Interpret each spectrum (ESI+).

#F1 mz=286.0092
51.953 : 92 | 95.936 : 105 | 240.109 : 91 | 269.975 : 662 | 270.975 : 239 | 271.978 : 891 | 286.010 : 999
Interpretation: Likely inorganic or metal-containing ion. This scan alone may not settle the call. (p = 0.78). RT = 0.1 min

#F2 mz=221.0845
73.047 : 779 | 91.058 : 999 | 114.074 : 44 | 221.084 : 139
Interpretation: Likely metal adduct ion. (p = 0.97). RT = 0.1 min

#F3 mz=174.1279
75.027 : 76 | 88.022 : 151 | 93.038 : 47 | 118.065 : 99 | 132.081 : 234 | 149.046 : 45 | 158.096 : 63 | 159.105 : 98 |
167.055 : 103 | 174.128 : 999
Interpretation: Neutral losses: C3H6 to 132.081, C4H8 to 118.065. Main product ions: 132.081 C9H10N+, 118.065 C8H8N+. Tentatively 2,2,4-Trimethyl-1,2-dihydroquinoline, CC1=CC(C)(C)Nc2ccccc21 or a related isomer (C12H15N, [M+H]+). (p = 0.69). RT = 0.1 min.
Chance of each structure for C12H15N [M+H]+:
- 2,2,4-Trimethyl-1,2-dihydroquinoline, CC1=CC(C)(C)Nc2ccccc21 0.41
- something else 0.59

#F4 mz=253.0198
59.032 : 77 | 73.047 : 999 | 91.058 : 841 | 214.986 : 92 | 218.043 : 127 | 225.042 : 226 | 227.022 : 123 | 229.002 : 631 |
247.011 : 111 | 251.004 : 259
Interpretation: Reads as iron adduct ion (FeC7H17O4S+). (p = 0.92). RT = 0.2 min

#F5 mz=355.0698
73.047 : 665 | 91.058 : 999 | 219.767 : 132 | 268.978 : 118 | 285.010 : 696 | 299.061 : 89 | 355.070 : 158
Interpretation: Likely siloxane background ion. (p = 0.95). RT = 0.1 min

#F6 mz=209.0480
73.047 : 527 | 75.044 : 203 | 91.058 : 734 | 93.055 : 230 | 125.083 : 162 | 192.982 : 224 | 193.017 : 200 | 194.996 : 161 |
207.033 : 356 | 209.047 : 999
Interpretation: Likely metal adduct ion. (p = 0.97). RT = 0.1 min

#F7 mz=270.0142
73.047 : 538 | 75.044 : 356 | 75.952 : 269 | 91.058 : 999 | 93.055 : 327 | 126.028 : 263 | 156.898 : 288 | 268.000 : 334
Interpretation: Likely siloxane background ion. This scan alone may not settle the call. (p = 0.93). RT = 0.2 min

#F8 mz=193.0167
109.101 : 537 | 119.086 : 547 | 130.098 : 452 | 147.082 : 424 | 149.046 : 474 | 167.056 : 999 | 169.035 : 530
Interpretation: Likely siloxane background ion. This scan alone may not settle the call. (p = 0.93). RT = 0.1 min

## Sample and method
Source given for the study: environmental samples
Acquired on: Q Exactive HF
Study design: Non-targeted LC-MS/MS of dissolved organic matter from kelp forest seawater (solid phase extracts) and of algal extracts from two sites. Water was sampled at benthos and mid-water positions along a series of numbered positions.
Preparation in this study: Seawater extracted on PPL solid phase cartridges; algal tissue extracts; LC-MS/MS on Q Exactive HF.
Sample: extract: PPL solid phase extraction; setting: kelp forest site 1; material: seawater dissolved organic matter; water position: Mid_water
Study: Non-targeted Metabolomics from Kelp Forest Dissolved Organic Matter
